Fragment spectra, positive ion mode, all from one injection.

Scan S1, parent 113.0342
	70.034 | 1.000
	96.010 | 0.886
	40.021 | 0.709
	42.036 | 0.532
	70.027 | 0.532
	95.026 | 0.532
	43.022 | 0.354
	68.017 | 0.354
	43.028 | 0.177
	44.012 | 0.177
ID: No confident formula. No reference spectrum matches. Retention 2.6 min.

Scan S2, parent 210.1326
	106.085 | 1.000 [C4H12NO2+ (*N(CCO)CCO)]
	88.075 | 0.718 [C4H10NO+]
	70.066 | 0.649 [C4H8N+]
	118.085 | 0.505 [C5H12NO2+ (loss of C3H8O3)]
	45.031 | 0.115
	57.030 | 0.115
	42.033 | 0.077 [C2H4N+]
	59.052 | 0.077
	43.016 | 0.038
	43.052 | 0.038
ID: Likely bis-tris, OCCN(CCO)C(CO)(CO)CO (C8H19NO5, [M+H]+). (p = 0.76). Retention 2.6 min.
Structure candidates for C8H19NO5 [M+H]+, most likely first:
- bis-tris, OCCN(CCO)C(CO)(CO)CO (0.76)
- none of these (0.24)

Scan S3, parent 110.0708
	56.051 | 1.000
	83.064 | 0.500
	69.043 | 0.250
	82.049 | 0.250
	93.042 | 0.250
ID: The ion is C5H8N3+. This scan alone may not settle the call. Retention 2.7 min.

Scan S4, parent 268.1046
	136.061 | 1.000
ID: Likely Adenosine, Nc1ncnc2c1ncn2C1OC(CO)C(O)C1O (C10H13N5O4, [M+H]+). This scan alone may not settle the call. (p = 0.73). Retention 2.7 min.
Structure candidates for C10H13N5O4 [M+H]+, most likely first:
- Adenosine, Nc1ncnc2c1ncn2C1OC(CO)C(O)C1O (0.73)
- none of these (0.27)

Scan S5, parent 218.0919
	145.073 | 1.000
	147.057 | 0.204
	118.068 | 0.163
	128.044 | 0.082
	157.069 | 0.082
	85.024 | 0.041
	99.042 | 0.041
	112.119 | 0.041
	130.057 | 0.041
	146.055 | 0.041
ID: Tentative composition C11H12N3O2+. This spectrum alone may not be enough to confirm it. Some main peaks are unassigned, so the spectrum may be mixed. Retention 2.6 min.

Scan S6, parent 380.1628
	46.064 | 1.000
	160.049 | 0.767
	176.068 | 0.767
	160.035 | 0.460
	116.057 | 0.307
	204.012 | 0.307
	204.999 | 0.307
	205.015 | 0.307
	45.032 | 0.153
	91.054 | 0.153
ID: By mass alone: 46.064 C2H8N+, 45.032 C2H5O+. Ranked ion formulas (unconfirmed): C18H26N3O4S+, score 0.25. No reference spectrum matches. Retention 2.5 min.

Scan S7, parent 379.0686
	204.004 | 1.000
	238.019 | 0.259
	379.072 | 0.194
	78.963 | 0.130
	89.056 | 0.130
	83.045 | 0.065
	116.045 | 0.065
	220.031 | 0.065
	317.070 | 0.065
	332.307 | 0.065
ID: Ranked ion formulas (unconfirmed): C13H16N4NaO6S+, score 0.10. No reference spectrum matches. Retention 2.6 min.

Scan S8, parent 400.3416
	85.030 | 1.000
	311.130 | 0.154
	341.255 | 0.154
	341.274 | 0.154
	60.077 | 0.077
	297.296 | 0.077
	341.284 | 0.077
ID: The ion is C23H46NO4+. This scan alone may not settle the call. Some main peaks are unassigned, so the spectrum may be mixed. Retention 2.5 min.

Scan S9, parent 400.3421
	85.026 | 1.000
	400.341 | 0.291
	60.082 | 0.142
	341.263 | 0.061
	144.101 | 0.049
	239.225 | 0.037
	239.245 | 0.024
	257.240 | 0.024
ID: The ion is C23H46NO4+. This scan alone may not settle the call. Some main peaks are unassigned, so the spectrum may be mixed. Retention 2.7 min.

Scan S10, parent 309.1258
	128.051 | 1.000 [C9H6N+]
	174.051 | 0.706
	91.056 | 0.172 [C4H11S+]
	100.039 | 0.172 [C4H6NO2+]
	136.076 | 0.172 [C8H10NO+ (*NC(=O)Cc1ccccc1)]
	59.059 | 0.114 [C2H7N2+]
	87.023 | 0.114
	146.058 | 0.114
	148.110 | 0.114
	206.105 | 0.114
ID: Likely benzylpenilloic acid, CC1(C)SC(CNC(=O)Cc2ccccc2)NC1C(=O)O (C15H20N2O3S, [M+H]+). Class: Carboxylic acids and derivatives. This scan alone may not settle the call. (p = 0.74). Retention 2.6 min.
Structure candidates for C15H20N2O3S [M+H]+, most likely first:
- benzylpenilloic acid, CC1(C)SC(CNC(=O)Cc2ccccc2)NC1C(=O)O (0.74)
- none of these (0.26)

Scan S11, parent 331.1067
	253.130 | 1.000 [C14H18N2NaO+ (loss of CH2O2S)]
	98.986 | 0.667 [C2H4NaOS+]
	81.068 | 0.333
	157.078 | 0.333
	210.180 | 0.333
	243.064 | 0.333
	257.118 | 0.333
	268.165 | 0.333
ID: Likely benzylpenilloic acid, CC1(C)SC(CNC(=O)Cc2ccccc2)NC1C(=O)O (C15H20N2O3S, [M+Na]+). Class: Carboxylic acids and derivatives. Another ion of the same compound would help confirm this. (p = 0.72) The spectrum may be mixed. Retention 2.6 min.

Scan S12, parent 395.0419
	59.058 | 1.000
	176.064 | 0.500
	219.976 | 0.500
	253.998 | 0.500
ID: The ion is C16H17KN2NaO4S+. Another ion of the same compound would help confirm this. (p = 0.92) The spectrum may be mixed. Retention 2.5 min.

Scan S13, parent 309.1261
	128.051 | 1.000 [C9H6N+]
	174.056 | 0.441 [C10H8NO2+]
	100.037 | 0.265
	59.062 | 0.177
	91.054 | 0.177 [C7H7+ benzyl/tropylium]
	102.034 | 0.177 [C7H4N+]
	136.069 | 0.177
	136.079 | 0.177 [C5H14NOS+]
	146.060 | 0.177 [C9H8NO+]
	148.115 | 0.177
ID: Likely benzylpenilloic acid, CC1(C)SC(CNC(=O)Cc2ccccc2)NC1C(=O)O (C15H20N2O3S, [M+H]+). Class: Carboxylic acids and derivatives. This scan alone may not settle the call. (p = 0.74). Retention 2.6 min.
Structure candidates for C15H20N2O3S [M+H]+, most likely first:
- benzylpenilloic acid, CC1(C)SC(CNC(=O)Cc2ccccc2)NC1C(=O)O (0.74)
- none of these (0.26)

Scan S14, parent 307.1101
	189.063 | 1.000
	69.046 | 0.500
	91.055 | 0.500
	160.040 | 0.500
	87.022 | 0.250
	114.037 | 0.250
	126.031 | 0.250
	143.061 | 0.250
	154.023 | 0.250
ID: By mass alone: 91.055 C7H7+, 69.046 C3H5N2+. Commonly read as 91.055 (benzyl or tropylium), though other structures fit. No confident formula. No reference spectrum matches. Retention 2.5 min.

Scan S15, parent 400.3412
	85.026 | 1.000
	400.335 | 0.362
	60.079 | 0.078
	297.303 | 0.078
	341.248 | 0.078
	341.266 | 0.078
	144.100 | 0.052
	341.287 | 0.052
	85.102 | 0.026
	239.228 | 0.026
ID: The ion is C23H46NO4+. This scan alone may not settle the call. Some main peaks are unassigned, so the spectrum may be mixed. Retention 2.6 min.

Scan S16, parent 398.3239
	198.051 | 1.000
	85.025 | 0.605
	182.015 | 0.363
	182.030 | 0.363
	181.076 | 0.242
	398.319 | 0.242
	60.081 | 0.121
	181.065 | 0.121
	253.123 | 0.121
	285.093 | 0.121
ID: Tentative composition C23H44NO4+. This scan alone may not settle the call. Some main peaks are unassigned, so the spectrum may be mixed. Retention 2.6 min.

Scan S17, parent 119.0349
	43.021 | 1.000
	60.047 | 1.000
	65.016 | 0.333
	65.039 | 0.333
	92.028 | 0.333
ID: The ion is C5H3N4+. Another ion of the same compound would help confirm this. Some main peaks are unassigned, so the spectrum may be mixed. Retention 2.6 min.

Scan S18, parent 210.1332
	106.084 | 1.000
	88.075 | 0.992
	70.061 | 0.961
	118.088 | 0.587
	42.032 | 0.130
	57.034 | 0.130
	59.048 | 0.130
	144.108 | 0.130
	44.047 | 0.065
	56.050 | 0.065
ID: Tentative composition C8H20NO5+. This scan alone may not settle the call. Retention 2.6 min.

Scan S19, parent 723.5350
	664.438 | 1.000
	664.467 | 0.799 [C36H68NNaO6P+ (loss of C3H9N)]
	664.507 | 0.799
	540.498 | 0.402
	599.502 | 0.402
	678.478 | 0.402 [C37H70NNaO6P+ (loss of C2H7N)]
	184.063 | 0.201
	540.449 | 0.201
	678.427 | 0.201
	678.453 | 0.201
ID: Tentative composition C39H77N2NaO6P+. Another ion of the same compound would help confirm this. (p = 0.72). Retention 2.6 min.

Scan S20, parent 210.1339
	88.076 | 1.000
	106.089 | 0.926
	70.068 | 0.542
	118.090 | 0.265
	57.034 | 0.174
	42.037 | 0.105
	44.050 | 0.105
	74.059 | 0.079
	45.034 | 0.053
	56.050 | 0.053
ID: Tentative composition C8H20NO5+. This scan alone may not settle the call. Some main peaks are unassigned, so the spectrum may be mixed. Retention 2.7 min.

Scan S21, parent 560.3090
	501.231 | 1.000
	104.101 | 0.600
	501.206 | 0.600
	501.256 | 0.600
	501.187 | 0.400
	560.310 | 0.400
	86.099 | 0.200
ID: Tentative composition C26H52KNO7P+. Another ion of the same compound would help confirm this. Some main peaks are unassigned, so the spectrum may be mixed. Retention 2.6 min.

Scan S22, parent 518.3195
	459.247 | 1.000 [C21H41NaO7P+ (loss of C3H9N)]
	104.107 | 0.664 [C5H14NO+]
	86.100 | 0.075
	146.985 | 0.075 [C4H4O4P+]
	313.264 | 0.075
	184.067 | 0.037
	457.815 | 0.037
ID: Probably LPC 16:0, C24H50NO7P, as [M+Na]+. (p = 0.72). Retention 2.6 min.

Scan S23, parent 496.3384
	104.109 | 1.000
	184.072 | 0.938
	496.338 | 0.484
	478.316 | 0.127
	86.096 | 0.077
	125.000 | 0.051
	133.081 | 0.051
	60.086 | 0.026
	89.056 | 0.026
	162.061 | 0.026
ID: The ion is C24H51NO7P+. This scan alone may not settle the call. Retention 2.5 min.

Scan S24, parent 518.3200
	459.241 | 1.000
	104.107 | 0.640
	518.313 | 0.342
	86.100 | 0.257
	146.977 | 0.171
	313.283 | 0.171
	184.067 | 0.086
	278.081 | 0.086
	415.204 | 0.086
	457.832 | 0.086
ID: Tentative composition C24H50NNaO7P+. This scan alone may not settle the call. Retention 2.5 min.

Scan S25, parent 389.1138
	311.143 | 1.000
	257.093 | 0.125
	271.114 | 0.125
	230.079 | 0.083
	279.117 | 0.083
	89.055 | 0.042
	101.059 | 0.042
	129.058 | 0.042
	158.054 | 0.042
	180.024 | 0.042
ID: Tentative composition C17H22N2NaO5S+. This scan alone may not settle the call. Some main peaks are unassigned, so the spectrum may be mixed. Retention 2.5 min.

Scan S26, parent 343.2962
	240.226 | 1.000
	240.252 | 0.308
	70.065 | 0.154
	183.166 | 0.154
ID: The ion is C19H39N2O3+. This scan alone may not settle the call. Some main peaks are unassigned, so the spectrum may be mixed. The spectrum may be mixed. Retention 2.7 min.

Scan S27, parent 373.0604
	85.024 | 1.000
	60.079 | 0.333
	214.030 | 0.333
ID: The ion is C16H18KN2O4S+. Another ion of the same compound would help confirm this. Some main peaks are unassigned, so the spectrum may be mixed. Retention 2.6 min.

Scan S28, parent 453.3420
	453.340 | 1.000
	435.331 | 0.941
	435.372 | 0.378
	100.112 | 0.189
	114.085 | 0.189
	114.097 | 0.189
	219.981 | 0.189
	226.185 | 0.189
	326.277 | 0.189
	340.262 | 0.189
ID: Precursor loses H2O to 435.331. By mass alone: 100.112 C6H14N+. No confident formula. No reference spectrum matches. Retention 2.6 min.

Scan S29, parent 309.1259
	128.051 | 1.000 [C9H6N+]
	174.053 | 0.885
	91.052 | 0.338
	263.121 | 0.338 [C14H19N2OS+ (loss of CH2O2)]
	100.041 | 0.225
	102.034 | 0.225 [C7H4N+]
	136.069 | 0.225
	59.050 | 0.113 [C3H7O+]
	87.024 | 0.113
	100.031 | 0.113
ID: Likely benzylpenilloic acid, CC1(C)SC(CNC(=O)Cc2ccccc2)NC1C(=O)O (C15H20N2O3S, [M+H]+). Class: Carboxylic acids and derivatives. (p = 0.76). Retention 2.5 min.
Structure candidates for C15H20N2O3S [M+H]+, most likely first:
- benzylpenilloic acid, CC1(C)SC(CNC(=O)Cc2ccccc2)NC1C(=O)O (0.76)
- none of these (0.24)

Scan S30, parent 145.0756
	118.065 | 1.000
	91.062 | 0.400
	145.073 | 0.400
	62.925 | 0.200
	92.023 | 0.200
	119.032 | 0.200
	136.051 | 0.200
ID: The ion is C9H9N2+. This scan alone may not settle the call. Retention 2.6 min.

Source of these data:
Source: Homo sapiens
Acquired on: ABI Sciex 6600 TripleTOF
Sample: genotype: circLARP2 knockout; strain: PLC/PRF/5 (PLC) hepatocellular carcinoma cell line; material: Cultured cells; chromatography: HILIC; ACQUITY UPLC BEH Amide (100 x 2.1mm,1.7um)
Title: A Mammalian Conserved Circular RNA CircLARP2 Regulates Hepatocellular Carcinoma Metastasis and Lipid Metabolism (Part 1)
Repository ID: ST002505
